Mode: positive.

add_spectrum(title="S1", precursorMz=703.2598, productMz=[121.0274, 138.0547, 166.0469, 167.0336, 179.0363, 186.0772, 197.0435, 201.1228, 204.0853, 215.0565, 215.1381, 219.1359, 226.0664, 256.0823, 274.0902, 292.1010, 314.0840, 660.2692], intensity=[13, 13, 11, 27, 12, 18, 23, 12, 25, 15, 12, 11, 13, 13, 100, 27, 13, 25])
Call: Low-mass fragments fit 138.0547 C7H8NO2+. It comes off at 61 s.

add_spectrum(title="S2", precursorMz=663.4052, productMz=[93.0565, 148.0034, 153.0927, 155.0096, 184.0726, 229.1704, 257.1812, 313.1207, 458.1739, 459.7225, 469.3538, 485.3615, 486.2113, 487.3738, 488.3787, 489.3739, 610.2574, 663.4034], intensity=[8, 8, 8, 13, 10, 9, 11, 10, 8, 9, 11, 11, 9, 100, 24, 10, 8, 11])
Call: Best ion formula, uncertain: C35H60NaO10+. A better scan would help confirm this. Estimated probability 0.77. It comes off at 191 s.
Peaks:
469.3538 = C27H49O6+
487.3738 = C29H52NaO4+
489.3739 = C34H49O2+
663.4034 = precursor

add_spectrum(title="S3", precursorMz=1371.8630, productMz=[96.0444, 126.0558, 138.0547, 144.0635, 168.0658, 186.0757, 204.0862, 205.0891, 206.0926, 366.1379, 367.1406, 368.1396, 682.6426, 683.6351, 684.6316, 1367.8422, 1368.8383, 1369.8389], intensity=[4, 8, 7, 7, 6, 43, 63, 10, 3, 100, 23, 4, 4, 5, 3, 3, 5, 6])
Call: Low-mass fragments fit 168.0658 C8H10NO3+, 138.0547 C7H8NO2+. It comes off at 319 s.

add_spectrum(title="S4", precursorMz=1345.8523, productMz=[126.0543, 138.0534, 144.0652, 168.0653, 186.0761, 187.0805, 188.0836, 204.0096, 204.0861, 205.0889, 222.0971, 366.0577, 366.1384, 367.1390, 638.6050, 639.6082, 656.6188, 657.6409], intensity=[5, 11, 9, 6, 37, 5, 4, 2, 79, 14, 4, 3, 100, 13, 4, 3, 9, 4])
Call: Low-mass fragments fit 168.0653 C8H10NO3+, 144.0652 C6H10NO3+. It comes off at 348 s.

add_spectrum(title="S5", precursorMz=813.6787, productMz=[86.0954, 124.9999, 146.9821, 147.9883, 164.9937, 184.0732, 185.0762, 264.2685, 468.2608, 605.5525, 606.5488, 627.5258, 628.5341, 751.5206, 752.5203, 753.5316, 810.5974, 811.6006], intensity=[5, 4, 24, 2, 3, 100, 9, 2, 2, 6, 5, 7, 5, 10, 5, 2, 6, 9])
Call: C47H94N2O6P+; most likely C47H93N2O6P as [M+H]+. No structure assigned. Likely class: Sphingolipids. Estimated probability 0.90. It comes off at 353 s.
Peaks:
86.0954 = C5H12N+
124.9999 = C2H6O4P+
184.0732 = C5H15NO4P+

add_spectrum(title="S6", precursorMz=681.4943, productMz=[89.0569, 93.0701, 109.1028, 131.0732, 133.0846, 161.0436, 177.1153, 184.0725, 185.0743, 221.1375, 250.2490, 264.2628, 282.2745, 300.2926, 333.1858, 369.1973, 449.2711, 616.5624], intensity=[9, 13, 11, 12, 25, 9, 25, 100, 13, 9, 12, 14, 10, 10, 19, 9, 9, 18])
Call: Likely the lipid SM 33:5;O2 (C38H69N2O6P, [M+H]+). A better scan would help confirm this. Estimated probability 0.71. It comes off at 397 s.
Peaks:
93.0701 = C7H9+
184.0725 = C5H15NO4P+
333.1858 = C23H25O2+

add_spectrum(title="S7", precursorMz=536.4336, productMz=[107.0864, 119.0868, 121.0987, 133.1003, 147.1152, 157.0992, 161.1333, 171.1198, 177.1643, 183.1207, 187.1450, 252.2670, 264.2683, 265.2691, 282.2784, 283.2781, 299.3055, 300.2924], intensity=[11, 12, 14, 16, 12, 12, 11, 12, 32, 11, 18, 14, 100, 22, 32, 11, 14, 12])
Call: Low-mass fragments fit 133.1003 C10H13+. It comes off at 460 s.

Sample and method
Source: Mus musculus
Acquired on: impact
Run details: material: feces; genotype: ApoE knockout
Dataset: ApoE-Knockout Mice Hypoxia Antibiotics
Tags: Fecal, Mouse, Hypoxia
Repository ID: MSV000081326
